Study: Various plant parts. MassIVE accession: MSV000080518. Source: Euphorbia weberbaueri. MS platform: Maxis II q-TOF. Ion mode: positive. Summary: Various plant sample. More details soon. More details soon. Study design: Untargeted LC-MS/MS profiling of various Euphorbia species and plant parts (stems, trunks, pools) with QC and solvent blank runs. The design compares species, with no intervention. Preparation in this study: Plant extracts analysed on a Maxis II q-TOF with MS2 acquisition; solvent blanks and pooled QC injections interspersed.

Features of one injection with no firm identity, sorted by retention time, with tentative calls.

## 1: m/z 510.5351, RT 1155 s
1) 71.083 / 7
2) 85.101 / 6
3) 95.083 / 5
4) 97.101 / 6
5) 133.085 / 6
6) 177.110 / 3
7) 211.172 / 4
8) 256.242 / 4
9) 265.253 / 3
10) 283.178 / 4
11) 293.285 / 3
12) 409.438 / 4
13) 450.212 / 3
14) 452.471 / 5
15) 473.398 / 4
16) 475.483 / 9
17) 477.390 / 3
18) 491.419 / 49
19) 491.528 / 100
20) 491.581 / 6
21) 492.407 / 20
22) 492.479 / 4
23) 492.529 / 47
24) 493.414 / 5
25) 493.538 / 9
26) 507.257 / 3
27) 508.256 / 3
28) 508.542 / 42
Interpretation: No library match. Formula: undetermined. Small ions: 97.101 C7H13+, 85.101 C6H13+.

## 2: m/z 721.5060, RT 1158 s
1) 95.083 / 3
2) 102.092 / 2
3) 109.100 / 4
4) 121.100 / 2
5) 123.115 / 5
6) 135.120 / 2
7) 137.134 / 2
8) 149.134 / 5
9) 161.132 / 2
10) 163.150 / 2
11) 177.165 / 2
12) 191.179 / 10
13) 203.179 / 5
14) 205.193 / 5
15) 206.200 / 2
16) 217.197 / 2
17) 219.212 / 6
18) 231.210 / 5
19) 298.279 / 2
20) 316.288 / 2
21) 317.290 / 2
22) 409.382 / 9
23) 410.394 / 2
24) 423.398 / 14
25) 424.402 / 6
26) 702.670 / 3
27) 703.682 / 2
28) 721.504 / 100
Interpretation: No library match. Formula: undetermined. Small ions: 163.150 C12H19+, 149.134 C11H17+, 137.134 C10H17+.

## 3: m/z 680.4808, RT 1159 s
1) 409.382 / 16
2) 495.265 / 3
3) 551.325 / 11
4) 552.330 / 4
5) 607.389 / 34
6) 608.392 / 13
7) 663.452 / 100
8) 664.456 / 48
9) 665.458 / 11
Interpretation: [M+NH4]+ of C42H63O4P; best candidate, uncertain: Tris(2,4-di-tert-butylphenyl)phosphate, CC(C)(C)c1ccc(OP(=O)(Oc2ccc(C(C)(C)C)cc2C(C)(C)C)Oc2ccc(C(C)(C)C)cc2C(C)(C)C)c(C(C)(C)C)c1.
Possible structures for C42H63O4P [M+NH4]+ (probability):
- 0.66 Tris(2,4-di-tert-butylphenyl)phosphate, CC(C)(C)c1ccc(OP(=O)(Oc2ccc(C(C)(C)C)cc2C(C)(C)C)Oc2ccc(C(C)(C)C)cc2C(C)(C)C)c(C(C)(C)C)c1
- 0.34 not listed

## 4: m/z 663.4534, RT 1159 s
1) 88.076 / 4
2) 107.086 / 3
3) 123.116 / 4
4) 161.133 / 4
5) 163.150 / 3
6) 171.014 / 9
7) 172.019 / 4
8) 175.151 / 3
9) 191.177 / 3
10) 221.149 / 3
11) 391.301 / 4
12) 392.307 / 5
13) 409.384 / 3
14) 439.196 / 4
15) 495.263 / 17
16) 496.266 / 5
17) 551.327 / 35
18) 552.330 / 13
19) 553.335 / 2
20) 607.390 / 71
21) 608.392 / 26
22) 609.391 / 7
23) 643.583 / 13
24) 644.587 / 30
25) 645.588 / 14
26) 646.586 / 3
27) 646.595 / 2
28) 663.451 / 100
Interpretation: [M+H]+ of C42H63O4P, probably Tris(2,4-di-tert-butylphenyl)phosphate, CC(C)(C)c1ccc(OP(=O)(Oc2ccc(C(C)(C)C)cc2C(C)(C)C)Oc2ccc(C(C)(C)C)cc2C(C)(C)C)c(C(C)(C)C)c1. Class: Organic phosphoric acids and derivatives. This scan alone may not settle the call.
Possible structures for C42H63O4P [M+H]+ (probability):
- 0.82 Tris(2,4-di-tert-butylphenyl)phosphate, CC(C)(C)c1ccc(OP(=O)(Oc2ccc(C(C)(C)C)cc2C(C)(C)C)Oc2ccc(C(C)(C)C)cc2C(C)(C)C)c(C(C)(C)C)c1
- 0.18 not listed

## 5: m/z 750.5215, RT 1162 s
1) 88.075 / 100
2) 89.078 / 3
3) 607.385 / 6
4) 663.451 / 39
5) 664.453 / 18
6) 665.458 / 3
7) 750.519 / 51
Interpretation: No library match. Candidate ion formulas, none certain: C39H77NO10P+ (91% of fragment height). Small ions: 88.075 C4H10NO+.

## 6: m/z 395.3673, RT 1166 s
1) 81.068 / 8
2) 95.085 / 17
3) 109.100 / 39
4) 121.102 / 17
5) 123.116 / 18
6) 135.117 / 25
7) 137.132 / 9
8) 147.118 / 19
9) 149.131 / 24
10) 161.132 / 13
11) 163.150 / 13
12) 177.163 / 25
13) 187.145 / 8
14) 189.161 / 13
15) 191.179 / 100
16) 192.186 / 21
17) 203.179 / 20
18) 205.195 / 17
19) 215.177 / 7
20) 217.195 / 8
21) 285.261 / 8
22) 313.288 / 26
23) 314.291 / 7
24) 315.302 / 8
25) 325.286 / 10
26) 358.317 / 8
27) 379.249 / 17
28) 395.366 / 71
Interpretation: Ion formula probably C29H47+.

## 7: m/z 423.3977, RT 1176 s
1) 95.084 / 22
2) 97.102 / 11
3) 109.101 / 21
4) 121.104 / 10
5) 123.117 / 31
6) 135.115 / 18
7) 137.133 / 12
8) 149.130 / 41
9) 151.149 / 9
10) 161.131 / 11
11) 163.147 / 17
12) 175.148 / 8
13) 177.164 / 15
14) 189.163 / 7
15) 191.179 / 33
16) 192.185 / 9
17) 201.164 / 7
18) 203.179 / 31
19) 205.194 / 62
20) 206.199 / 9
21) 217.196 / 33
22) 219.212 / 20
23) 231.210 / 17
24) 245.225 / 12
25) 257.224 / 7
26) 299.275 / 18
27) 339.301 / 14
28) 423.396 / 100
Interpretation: Ion formula probably C31H51+.

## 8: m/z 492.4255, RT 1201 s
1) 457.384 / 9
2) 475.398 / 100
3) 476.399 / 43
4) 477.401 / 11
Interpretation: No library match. Candidate ion formulas, none certain: C27H58NO6+ (81% of fragment height). Top candidate: [M+NH4]+ of C27H54O6. Mass differences fit NH3 to 475.398.
